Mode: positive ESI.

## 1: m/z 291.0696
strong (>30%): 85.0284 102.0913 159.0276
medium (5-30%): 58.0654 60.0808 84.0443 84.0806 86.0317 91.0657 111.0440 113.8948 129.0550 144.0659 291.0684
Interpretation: [M+Na]+ of C10H12N4O5, probably Inosine, O=c1nc[nH]c2c1ncn2C1OC(CO)C(O)C1O. Likely class: Purine nucleosides. tR 1.1 min.
Candidates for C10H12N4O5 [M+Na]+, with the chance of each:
  Inosine, O=c1nc[nH]c2c1ncn2C1OC(CO)C(O)C1O, p=83%
  other, p=17%
Peak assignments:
  58.0654: C3H8N+
  84.0443: C4H6NO+
  84.0806: C5H10N+
  85.0284: C4H5O2+
  111.0440: C6H7O2+
  129.0550: C6H9O3+
  144.0659: C6H10NO3+
  159.0276: C5H4N4NaO+
  291.0684: C10H12N4NaO5+ precursor

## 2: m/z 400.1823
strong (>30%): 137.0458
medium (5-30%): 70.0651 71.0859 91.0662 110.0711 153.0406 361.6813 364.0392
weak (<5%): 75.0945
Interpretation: Ion formula probably C16H26N5O7+. This ion alone may not settle the call. tR 1.1 min.
Peak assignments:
  70.0651: C4H8N+
  71.0859: C5H11+
  110.0711: C5H8N3+
  137.0458: C5H5N4O+
  153.0406: C5H5N4O2+

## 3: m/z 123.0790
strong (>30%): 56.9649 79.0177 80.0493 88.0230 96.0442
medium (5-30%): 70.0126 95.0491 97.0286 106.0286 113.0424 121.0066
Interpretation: Low-mass fragments fit 95.0491 C6H7O+, 80.0493 C5H6N+, 79.0177 C5H3O+. Formula: undetermined. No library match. tR 1.0 min.

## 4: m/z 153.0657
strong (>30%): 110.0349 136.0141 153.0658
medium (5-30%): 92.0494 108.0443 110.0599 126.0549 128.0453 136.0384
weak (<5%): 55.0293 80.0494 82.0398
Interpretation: The ion is C7H9N2O2+. tR 1.1 min.

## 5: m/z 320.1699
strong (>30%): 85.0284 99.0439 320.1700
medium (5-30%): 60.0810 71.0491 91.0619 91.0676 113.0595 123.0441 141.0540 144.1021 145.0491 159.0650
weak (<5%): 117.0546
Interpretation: Ion C14H26NO7+, likely [M+H]+ of C14H25NO7; structure open. Likely class: Fatty Acyls. tR 1.1 min.
Peak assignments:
  60.0810: C3H10N+
  71.0491: C4H7O+
  85.0284: C4H5O2+
  99.0439: C5H7O2+
  113.0595: C6H9O2+
  117.0546: C5H9O3+
  123.0441: C7H7O2+
  141.0540: C7H9O3+
  144.1021: C7H14NO2+
  145.0491: C6H9O4+
  159.0650: C7H11O4+
  320.1700: C14H26NO7+ precursor

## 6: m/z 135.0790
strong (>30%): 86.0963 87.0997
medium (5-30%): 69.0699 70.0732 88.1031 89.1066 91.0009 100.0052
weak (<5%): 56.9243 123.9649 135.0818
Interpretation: Low-mass fragments fit 86.0963 C5H12N+, 69.0699 C5H9+. Possible markers: 86.0963 (leucine or isoleucine immonium). Formula: undetermined. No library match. tR 1.0 min.

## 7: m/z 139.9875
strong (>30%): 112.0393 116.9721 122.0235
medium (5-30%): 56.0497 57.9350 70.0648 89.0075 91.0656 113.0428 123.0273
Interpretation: Reads as inorganic or metal-containing ion. This scan alone may not settle the call. tR 1.0 min.

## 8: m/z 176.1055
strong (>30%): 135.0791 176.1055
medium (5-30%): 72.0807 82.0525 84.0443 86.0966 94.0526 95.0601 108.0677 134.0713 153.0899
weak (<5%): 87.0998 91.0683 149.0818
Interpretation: Low-mass fragments fit 134.0713 C7H8N3+, 86.0966 C5H12N+, 84.0443 C4H6NO+, 72.0807 C4H10N+. Formula: undetermined. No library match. tR 1.0 min.

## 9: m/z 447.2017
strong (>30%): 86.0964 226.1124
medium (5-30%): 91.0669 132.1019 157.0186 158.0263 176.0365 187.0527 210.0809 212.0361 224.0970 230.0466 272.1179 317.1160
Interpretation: Low-mass fragments fit 132.1019 C6H14NO2+, 86.0964 C5H12N+. Possible markers: 86.0964 (leucine or isoleucine immonium). Formula: undetermined. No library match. tR 1.1 min.

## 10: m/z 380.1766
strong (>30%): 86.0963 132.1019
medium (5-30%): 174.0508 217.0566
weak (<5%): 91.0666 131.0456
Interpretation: Low-mass fragments fit 132.1019 C6H14NO2+, 86.0963 C5H12N+. Possible markers: 86.0963 (leucine or isoleucine immonium). Formula: undetermined. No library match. tR 1.1 min.

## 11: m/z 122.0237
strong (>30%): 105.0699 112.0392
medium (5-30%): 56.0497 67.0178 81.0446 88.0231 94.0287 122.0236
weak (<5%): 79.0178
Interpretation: The ion is C6H4NO2+. Some main peaks are unassigned, so the spectrum may be mixed. tR 1.1 min.

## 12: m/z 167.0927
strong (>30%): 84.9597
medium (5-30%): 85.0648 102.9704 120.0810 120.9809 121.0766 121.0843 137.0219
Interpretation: Ion formula probably C7H11N4O+. This scan alone may not settle the call. Some main peaks are unassigned, so the spectrum may be mixed. tR 1.0 min.

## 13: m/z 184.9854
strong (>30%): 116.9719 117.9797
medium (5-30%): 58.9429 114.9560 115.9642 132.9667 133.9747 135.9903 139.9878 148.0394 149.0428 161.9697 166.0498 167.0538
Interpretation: Reads as inorganic or metal-containing ion. tR 1.1 min.

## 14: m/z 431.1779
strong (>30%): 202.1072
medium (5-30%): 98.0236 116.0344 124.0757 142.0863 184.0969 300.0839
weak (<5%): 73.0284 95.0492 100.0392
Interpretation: Low-mass fragments fit 142.0863 C7H12NO2+, 124.0757 C7H10NO+, 116.0344 C4H6NO3+, 98.0236 C4H4NO2+. Tentative formulas, best first: C18H31N4O4S2+ 0.09. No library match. tR 1.1 min.

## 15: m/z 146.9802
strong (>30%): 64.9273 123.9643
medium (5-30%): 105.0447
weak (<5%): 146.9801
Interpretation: Probably not a sample metabolite as such: magnesium adduct ion, MgC2H4N2O2Cl+. tR 1.0 min.

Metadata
Organism or sample type: Mus musculus
Acquired on: Q Exactive
Extract: 70% methanol
Genotype: Baat knockout
Material: liver
Data set: BAAT knockout mouse metabolome
